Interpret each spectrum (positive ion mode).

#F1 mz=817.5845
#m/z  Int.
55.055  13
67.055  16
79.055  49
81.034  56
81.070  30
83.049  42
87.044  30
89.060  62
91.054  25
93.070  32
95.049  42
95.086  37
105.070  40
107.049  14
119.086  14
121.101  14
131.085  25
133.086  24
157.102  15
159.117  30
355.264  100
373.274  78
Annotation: Best ion formula, uncertain: C48H81O10+. Retention time: 4.9 min.
Peaks: 373.274 C24H37O3+; 355.264 C24H35O2+; 159.117 C12H15+; 157.102 C12H13+; 131.085 C10H11+; 121.101 C9H13+; 119.086 C9H11+; 107.049 C7H7O+; 105.070 C8H9+; 95.086 C7H11+; 95.049 C6H7O+; 93.070 C7H9+; 91.054 C7H7+; 87.044 C4H7O2+; 83.049 C5H7O+; 81.070 C6H9+; 81.034 C5H5O+; 79.055 C6H7+; 67.055 C5H7+; 55.055 C4H7+

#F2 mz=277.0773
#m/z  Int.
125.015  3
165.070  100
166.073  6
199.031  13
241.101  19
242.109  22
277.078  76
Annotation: Tentatively (2-Chlorophenyl)diphenylmethanol, OC(c1ccccc1)(c1ccccc1)c1ccccc1Cl (C19H15ClO, [M+H-H2O]+). Retention time: 4.9 min.
Possible structures for C19H15ClO [M+H-H2O]+ (probability): (2-Chlorophenyl)diphenylmethanol, OC(c1ccccc1)(c1ccccc1)c1ccccc1Cl (68%); (4-chlorophenyl)-diphenylmethanol, OC(c1ccccc1)(c1ccccc1)c1ccc(Cl)cc1 (3%); not listed (29%)
Peaks: 277.078 C19H14Cl+ (precursor); 242.109 C19H14+•; 241.101 C19H13+ (HCl lost); 199.031 C13H8Cl+ (C6H6 lost); 165.070 C13H9+ (C6H5Cl lost)

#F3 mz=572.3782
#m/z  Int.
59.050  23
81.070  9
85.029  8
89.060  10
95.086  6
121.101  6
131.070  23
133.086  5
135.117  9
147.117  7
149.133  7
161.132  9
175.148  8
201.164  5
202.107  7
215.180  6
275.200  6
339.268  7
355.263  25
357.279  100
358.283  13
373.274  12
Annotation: Composition C30H54NO9+; not identified further. A better scan would help confirm this. Much of the strong signal is not assigned to this ion. Retention time: 4.9 min.

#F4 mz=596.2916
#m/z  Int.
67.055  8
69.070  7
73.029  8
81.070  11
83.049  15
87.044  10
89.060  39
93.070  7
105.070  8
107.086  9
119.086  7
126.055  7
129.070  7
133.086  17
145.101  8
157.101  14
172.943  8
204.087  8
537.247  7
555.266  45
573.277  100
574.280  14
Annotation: Fragments with one fitting formula: 157.101 C12H13+, 145.101 C11H13+, 129.070 C10H9+, 126.055 C6H8NO2+, 119.086 C9H11+, 107.086 C8H11+, 105.070 C8H9+, 93.070 C7H9+, 89.060 C4H9O2+, 87.044 C4H7O2+, 83.049 C5H7O+, 81.070 C6H9+, 73.029 C3H5O2+, 69.070 C5H9+, 67.055 C5H7+. Possible markers: 89.060 (polyethylene glycol unit). Formula: undetermined. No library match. Retention time: 4.9 min.

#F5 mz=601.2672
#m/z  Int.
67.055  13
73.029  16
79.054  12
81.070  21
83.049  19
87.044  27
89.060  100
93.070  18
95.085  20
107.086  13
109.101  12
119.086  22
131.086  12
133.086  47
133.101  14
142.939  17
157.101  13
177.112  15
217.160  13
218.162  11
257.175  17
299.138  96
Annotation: Likely formula C33H36N4O7 ([M+H]+, ion C33H37N4O7+). A better scan would help confirm this. Retention time: 4.9 min.
Peaks: 299.138 C17H19N2O3+; 257.175 C14H25O4+; 157.101 C12H13+; 131.086 C10H11+; 119.086 C9H11+; 109.101 C8H13+; 107.086 C8H11+; 95.085 C7H11+; 93.070 C7H9+; 87.044 C4H7O2+; 83.049 C5H7O+; 81.070 C6H9+; 79.054 C6H7+; 73.029 C3H5O2+; 67.055 C5H7+

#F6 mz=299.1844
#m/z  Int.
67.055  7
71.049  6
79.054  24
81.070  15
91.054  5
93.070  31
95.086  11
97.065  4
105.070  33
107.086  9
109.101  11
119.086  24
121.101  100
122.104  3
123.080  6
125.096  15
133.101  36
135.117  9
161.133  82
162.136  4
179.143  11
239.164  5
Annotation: Likely formula C16H26O5 ([M+H]+, ion C16H27O5+). Retention time: 4.9 min.
Peaks: 239.164 C14H23O3+ (C2H4O2 lost); 179.143 C12H19O+ (C4H8O4 lost); 161.133 C12H17+ (C4H10O5 lost); 135.117 C10H15+ (C6H12O5 lost); 125.096 C8H13O+ (C8H14O4 lost); 123.080 C8H11O+ (C8H16O4 lost); 121.101 C9H13+ (C7H14O5 lost); 119.086 C9H11+ (C7H16O5 lost); 109.101 C8H13+ (C8H14O5 lost); 107.086 C8H11+ (C8H16O5 lost); 105.070 C8H9+ (C8H18O5 lost); 95.086 C7H11+; 93.070 C7H9+; 91.054 C7H7+; 81.070 C6H9+; 79.054 C6H7+; 71.049 C4H7O+; 67.055 C5H7+

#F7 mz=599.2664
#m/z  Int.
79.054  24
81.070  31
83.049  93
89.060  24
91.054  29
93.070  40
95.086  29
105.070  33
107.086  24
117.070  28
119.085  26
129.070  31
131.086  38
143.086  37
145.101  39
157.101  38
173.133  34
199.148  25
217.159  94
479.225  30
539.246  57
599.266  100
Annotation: Mass differences fit C2H4O2 to 539.246. Fragments with one fitting formula: 173.133 C13H17+, 157.101 C12H13+, 145.101 C11H13+, 143.086 C11H11+, 131.086 C10H11+, 129.070 C10H9+, 119.085 C9H11+, 117.070 C9H9+, 107.086 C8H11+, 105.070 C8H9+, 95.086 C7H11+, 93.070 C7H9+, 91.054 C7H7+, 89.060 C4H9O2+, 83.049 C5H7O+, 81.070 C6H9+, 79.054 C6H7+. Possible markers: 91.054 (benzyl or tropylium), 89.060 (polyethylene glycol unit). Candidate ion formulas, none certain: C27H44NaO13+ (score 0.33, explains 100%). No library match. Retention time: 4.9 min.

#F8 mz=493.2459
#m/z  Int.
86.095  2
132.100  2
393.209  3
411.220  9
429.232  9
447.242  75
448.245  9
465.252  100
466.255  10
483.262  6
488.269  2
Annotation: Mass differences fit CO to 465.252, CH2O2 to 447.242. Candidate ion formulas, none certain: C26H38ClN2O5+ (score 0.11, explains 66%). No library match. Retention time: 4.9 min.

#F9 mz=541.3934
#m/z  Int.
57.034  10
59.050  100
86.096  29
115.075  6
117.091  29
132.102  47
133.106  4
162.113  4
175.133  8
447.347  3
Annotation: Fragments with one fitting formula: 132.102 C6H14NO2+, 117.091 C6H13O2+, 115.075 C6H11O2+, 86.096 C5H12N+, 59.050 C3H7O+, 57.034 C3H5O+. Possible markers: 86.096 (leucine or isoleucine immonium). Formula: undetermined. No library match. Retention time: 4.9 min.

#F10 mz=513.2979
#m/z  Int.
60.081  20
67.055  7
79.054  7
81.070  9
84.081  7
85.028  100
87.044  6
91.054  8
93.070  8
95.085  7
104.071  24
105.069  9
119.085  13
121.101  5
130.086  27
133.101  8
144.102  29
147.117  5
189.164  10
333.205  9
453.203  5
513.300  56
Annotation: Fragments with one fitting formula: 147.117 C11H15+, 144.102 C7H14NO2+, 130.086 C6H12NO2+, 119.085 C9H11+, 105.069 C8H9+, 104.071 C4H10NO2+, 95.085 C7H11+, 93.070 C7H9+, 91.054 C7H7+, 87.044 C4H7O2+, 85.028 C4H5O2+, 84.081 C5H10N+, 81.070 C6H9+, 79.054 C6H7+, 67.055 C5H7+, 60.081 C3H10N+. Possible markers: 85.028 (the acylcarnitine marker). Formula: undetermined. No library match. Retention time: 4.9 min.

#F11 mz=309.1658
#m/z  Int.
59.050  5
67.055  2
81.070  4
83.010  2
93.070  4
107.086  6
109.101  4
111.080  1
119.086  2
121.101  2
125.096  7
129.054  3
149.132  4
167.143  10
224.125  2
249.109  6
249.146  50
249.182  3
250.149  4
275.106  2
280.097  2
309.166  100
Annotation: Best ion formula, uncertain: C15H26NaO5+. A better scan would help confirm this. Retention time: 4.9 min.
Peaks: 309.166 C15H26NaO5+ (precursor); 249.146 C13H22NaO3+ (C2H4O2 lost); 249.109 C12H18NaO4+ (C3H8O lost); 167.143 C11H19O+ (C4H7NaO4 lost); 149.132 C11H17+ (C4H9NaO5 lost); 129.054 C6H9O3+ (C9H17NaO2 lost); 125.096 C8H13O+ (C7H13NaO4 lost); 109.101 C8H13+; 107.086 C8H11+; 93.070 C7H9+; 81.070 C6H9+; 59.050 C3H7O+

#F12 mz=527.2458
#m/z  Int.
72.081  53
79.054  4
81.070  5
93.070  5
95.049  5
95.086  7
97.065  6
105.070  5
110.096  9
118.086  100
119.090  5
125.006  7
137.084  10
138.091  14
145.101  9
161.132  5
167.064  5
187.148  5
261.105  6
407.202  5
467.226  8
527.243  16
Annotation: Fragments with one fitting formula: 145.101 C11H13+, 138.091 C8H12NO+, 118.086 C5H12NO2+, 110.096 C7H12N+, 97.065 C6H9O+, 95.086 C7H11+, 95.049 C6H7O+, 93.070 C7H9+, 81.070 C6H9+, 72.081 C4H10N+. Formula: undetermined. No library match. Retention time: 4.9 min.

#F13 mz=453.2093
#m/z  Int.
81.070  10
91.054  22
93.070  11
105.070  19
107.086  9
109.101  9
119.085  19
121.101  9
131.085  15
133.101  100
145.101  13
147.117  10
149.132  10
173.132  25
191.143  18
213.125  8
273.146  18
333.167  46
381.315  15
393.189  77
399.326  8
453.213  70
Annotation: Mass differences fit C2H4O2 to 393.189, C6H12O6 to 273.146. Fragments with one fitting formula: 173.132 C13H17+, 149.132 C11H17+, 147.117 C11H15+, 145.101 C11H13+, 131.085 C10H11+, 121.101 C9H13+, 119.085 C9H11+, 109.101 C8H13+, 107.086 C8H11+, 105.070 C8H9+, 93.070 C7H9+, 91.054 C7H7+, 81.070 C6H9+. Possible markers: 91.054 (benzyl or tropylium). Candidate ion formulas, none certain: C21H34NaO9+ (score 0.27, explains 96%). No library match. Retention time: 5.0 min.

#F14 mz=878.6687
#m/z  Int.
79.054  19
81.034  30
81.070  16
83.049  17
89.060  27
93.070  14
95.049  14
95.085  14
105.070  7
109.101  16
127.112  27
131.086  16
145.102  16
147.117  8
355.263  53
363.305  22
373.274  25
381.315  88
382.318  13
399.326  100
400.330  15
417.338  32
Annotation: Fragments with one fitting formula: 147.117 C11H15+, 145.102 C11H13+, 131.086 C10H11+, 127.112 C8H15O+, 109.101 C8H13+, 105.070 C8H9+, 95.085 C7H11+, 95.049 C6H7O+, 93.070 C7H9+, 89.060 C4H9O2+, 83.049 C5H7O+, 81.070 C6H9+, 81.034 C5H5O+, 79.054 C6H7+. Possible markers: 89.060 (polyethylene glycol unit). Formula: undetermined. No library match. Retention time: 5.0 min.

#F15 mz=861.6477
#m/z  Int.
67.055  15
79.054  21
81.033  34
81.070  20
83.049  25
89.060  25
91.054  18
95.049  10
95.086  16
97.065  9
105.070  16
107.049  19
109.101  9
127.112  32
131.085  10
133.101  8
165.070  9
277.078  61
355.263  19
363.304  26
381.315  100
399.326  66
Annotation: Fragments with one fitting formula: 165.070 C13H9+, 131.085 C10H11+, 127.112 C8H15O+, 109.101 C8H13+, 107.049 C7H7O+, 105.070 C8H9+, 97.065 C6H9O+, 95.086 C7H11+, 95.049 C6H7O+, 91.054 C7H7+, 89.060 C4H9O2+, 83.049 C5H7O+, 81.070 C6H9+, 81.033 C5H5O+, 79.054 C6H7+, 67.055 C5H7+. Possible markers: 91.054 (benzyl or tropylium), 89.060 (polyethylene glycol unit). Formula: undetermined. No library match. Retention time: 5.0 min.

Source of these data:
Organism or sample type: Homo sapiens
Mass spectrometer: Q Exactive
Study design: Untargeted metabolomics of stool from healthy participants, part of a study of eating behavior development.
Clinical group: healthy
Material: stool
Method: C18 RP-UHPLC, Q Exactive, positive mode
Extract: ethanol-water (9:1)
Data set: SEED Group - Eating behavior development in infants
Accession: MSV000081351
